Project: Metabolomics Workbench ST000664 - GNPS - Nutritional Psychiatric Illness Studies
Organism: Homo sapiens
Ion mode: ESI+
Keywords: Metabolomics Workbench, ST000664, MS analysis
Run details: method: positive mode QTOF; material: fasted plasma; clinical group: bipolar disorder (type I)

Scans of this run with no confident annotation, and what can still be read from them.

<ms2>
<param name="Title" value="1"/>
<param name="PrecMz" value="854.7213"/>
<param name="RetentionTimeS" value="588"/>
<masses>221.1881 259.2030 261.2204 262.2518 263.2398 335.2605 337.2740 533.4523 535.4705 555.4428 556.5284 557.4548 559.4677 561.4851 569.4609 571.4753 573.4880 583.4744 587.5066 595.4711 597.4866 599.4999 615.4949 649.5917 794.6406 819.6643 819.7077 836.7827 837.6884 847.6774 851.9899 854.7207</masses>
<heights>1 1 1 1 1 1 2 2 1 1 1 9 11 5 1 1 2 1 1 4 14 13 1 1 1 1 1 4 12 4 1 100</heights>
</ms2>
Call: Composition C54H96NO6+; not identified further.

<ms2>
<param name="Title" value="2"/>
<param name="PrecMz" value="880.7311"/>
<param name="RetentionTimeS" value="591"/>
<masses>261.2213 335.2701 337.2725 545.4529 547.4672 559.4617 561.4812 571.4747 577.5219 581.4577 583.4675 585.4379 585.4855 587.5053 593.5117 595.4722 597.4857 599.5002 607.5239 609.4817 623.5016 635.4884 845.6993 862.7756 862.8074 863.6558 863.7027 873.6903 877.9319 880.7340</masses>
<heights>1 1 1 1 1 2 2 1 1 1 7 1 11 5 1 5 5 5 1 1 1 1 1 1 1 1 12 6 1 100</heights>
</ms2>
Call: Composition C56H98NO6+; not identified further.

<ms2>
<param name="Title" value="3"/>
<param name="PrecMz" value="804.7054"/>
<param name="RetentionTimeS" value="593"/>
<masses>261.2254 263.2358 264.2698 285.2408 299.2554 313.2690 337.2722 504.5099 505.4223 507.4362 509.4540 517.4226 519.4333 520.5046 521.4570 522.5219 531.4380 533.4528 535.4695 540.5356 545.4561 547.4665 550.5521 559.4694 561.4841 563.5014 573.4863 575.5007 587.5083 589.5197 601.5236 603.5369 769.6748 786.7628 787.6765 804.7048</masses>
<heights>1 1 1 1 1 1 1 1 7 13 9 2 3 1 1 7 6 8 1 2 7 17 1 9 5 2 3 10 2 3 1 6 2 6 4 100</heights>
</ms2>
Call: Composition C50H94NO6+; not identified further.

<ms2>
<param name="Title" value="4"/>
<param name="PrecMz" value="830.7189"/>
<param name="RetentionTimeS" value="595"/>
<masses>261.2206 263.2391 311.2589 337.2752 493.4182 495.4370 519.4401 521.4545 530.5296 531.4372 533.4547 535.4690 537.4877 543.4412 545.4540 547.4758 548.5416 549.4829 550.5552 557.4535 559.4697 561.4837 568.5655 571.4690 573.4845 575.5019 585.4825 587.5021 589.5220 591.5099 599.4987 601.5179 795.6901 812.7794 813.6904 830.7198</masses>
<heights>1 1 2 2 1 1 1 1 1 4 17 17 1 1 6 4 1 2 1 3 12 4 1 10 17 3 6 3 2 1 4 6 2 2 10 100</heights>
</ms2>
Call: Composition C52H96NO6+; not identified further. This scan alone may not settle the call.

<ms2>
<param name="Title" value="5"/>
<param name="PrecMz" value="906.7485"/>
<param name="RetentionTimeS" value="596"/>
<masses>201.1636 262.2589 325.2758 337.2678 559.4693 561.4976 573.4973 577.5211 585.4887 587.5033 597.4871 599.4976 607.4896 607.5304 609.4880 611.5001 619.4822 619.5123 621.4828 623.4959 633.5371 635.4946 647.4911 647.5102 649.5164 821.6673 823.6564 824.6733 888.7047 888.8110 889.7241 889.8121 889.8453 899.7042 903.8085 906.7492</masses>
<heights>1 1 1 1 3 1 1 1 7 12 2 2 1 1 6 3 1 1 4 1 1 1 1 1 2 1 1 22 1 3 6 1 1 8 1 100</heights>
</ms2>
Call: Composition C58H100NO6+; not identified further. Class: Glycerolipids. This scan alone may not settle the call. Estimated probability 0.96.
Fragment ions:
- 325.2758 C20H37O3+
- 577.5211 C37H69O4+
- 585.4887 C38H65O4+
- 587.5033 C38H67O4+
- 597.4871 C39H65O4+
- 607.5304 C38H71O5+
- 609.4880 C40H65O4+
- 649.5164 C43H69O4+
- 824.6733 C52H90NO6+ (C6H10 lost)
- 889.7241 C58H97O6+ (NH3 lost)
- 906.7492 precursor

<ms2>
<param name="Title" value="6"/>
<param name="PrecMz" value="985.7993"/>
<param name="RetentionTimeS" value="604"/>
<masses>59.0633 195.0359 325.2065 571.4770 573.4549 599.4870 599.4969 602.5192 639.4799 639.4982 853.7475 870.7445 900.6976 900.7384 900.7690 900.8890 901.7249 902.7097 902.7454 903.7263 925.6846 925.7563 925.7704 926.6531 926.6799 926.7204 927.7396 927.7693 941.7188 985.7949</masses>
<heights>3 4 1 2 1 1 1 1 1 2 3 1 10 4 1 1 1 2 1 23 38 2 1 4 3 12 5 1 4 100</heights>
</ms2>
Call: Tentative composition C63H105N2O6+. Another ion of the same compound would help confirm this. Estimated probability 0.64.
Fragment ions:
- 639.4982 C41H67O5+
- 900.6976 C57H92N2O6+•
- 926.7204 C60H96NO6+ (C3H9N lost)
- 927.7396 C61H99O6+ (C2H6N2 lost)
- 985.7949 precursor

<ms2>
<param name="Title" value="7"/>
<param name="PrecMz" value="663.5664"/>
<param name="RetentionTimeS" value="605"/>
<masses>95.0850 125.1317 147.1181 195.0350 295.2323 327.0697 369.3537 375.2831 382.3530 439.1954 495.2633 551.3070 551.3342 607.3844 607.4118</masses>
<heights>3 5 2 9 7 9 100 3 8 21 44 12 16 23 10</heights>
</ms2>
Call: C45H75O3+; most likely C45H74O3 as [M+H]+. No structure assigned.

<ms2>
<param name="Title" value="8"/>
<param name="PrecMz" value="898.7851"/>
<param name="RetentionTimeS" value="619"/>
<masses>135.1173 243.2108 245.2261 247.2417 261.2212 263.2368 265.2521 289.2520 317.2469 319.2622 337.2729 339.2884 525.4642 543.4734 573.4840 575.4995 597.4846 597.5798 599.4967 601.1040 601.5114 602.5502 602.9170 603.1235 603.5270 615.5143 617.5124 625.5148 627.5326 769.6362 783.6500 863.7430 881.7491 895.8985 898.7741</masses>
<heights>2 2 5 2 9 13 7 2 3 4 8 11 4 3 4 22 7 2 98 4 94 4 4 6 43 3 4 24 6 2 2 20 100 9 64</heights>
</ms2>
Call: Composition C57H104NO6+; not identified further. Class: Glycerolipids. Estimated probability 1.00.
Fragment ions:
- 245.2261 C18H29+
- 261.2212 C18H29O+
- 263.2368 C18H31O+
- 265.2521 C18H33O+
- 337.2729 C21H37O3+
- 339.2884 C21H39O3+
- 599.4967 C38H65NO4+•
- 601.5114 C38H67NO4+•
- 602.5502 C39H72NO3+
- 603.5270 C38H69NO4+•
- 627.5326 C41H71O4+

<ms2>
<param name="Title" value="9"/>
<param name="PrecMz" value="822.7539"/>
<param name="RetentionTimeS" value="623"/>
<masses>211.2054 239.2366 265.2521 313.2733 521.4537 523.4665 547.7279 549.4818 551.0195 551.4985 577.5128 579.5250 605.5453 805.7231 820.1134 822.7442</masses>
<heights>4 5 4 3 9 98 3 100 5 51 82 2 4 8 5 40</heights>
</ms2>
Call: Tentative composition C51H100NO6+. This spectrum alone may not be enough to confirm it. Much of the strong signal is not assigned to this ion.

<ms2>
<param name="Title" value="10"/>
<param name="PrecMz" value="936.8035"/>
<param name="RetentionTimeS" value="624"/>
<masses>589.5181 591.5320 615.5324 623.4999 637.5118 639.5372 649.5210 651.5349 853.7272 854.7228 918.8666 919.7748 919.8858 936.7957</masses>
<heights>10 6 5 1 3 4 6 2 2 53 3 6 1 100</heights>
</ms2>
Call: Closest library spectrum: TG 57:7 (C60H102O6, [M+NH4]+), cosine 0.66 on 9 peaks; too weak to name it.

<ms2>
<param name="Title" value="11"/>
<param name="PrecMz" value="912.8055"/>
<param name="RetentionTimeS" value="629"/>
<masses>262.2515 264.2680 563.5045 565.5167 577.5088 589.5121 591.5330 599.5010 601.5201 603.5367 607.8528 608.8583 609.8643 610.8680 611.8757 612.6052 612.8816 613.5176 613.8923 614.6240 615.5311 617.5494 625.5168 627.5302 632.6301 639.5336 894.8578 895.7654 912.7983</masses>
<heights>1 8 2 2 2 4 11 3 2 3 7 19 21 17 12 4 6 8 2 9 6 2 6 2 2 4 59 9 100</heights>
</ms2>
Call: Tentative composition C58H106NO6+. This scan alone may not settle the call.

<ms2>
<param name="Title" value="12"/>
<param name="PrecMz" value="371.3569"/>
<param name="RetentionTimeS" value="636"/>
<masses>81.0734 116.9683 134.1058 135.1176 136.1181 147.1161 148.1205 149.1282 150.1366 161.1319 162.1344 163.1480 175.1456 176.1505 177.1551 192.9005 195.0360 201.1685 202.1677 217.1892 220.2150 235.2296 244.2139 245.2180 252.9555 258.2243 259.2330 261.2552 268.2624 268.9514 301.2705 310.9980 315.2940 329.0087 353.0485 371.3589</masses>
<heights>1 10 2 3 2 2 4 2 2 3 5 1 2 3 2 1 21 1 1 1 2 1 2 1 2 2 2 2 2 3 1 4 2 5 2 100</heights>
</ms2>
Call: Low-mass fragments fit 163.1480 C12H19+, 149.1282 C6H17N2O2+, 135.1176 C10H15+.

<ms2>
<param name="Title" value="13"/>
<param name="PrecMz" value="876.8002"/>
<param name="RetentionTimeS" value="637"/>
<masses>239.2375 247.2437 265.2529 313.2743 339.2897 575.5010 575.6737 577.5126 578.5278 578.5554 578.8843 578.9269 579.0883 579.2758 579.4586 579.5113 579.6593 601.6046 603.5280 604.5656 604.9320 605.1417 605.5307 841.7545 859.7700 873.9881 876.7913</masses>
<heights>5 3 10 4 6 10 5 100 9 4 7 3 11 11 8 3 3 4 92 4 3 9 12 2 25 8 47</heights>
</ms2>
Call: Tentative composition C55H106NO6+. This spectrum alone may not be enough to confirm it.

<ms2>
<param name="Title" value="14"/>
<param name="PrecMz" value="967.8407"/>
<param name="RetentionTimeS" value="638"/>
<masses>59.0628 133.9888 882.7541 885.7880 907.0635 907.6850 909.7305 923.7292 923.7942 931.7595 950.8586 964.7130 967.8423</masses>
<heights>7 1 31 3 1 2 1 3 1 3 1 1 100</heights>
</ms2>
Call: Tentative composition C61H111N2O6+. Another ion of the same compound would help confirm this. Estimated probability 0.88.
Fragment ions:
- 882.7541 C56H100NO6+ (C5H11N lost)
- 967.8423 precursor

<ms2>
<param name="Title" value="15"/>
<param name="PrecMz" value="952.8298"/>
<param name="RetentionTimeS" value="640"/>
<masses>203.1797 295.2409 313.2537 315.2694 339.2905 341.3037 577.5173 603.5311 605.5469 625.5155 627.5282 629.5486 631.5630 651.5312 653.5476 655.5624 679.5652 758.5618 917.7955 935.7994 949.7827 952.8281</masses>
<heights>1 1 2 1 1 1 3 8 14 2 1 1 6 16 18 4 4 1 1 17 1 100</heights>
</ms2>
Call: Composition C61H110NO6+; not identified further.

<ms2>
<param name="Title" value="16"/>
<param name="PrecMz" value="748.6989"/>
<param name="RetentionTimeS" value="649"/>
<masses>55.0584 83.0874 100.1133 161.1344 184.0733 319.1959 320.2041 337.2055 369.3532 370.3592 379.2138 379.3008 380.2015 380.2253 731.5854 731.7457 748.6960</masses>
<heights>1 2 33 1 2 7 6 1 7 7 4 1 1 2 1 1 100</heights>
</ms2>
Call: Tentative composition C51H90NO2+. Estimated probability 0.43.
Fragment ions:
- 369.3532 C27H45+
- 370.3592 C27H46+•
- 748.6960 precursor
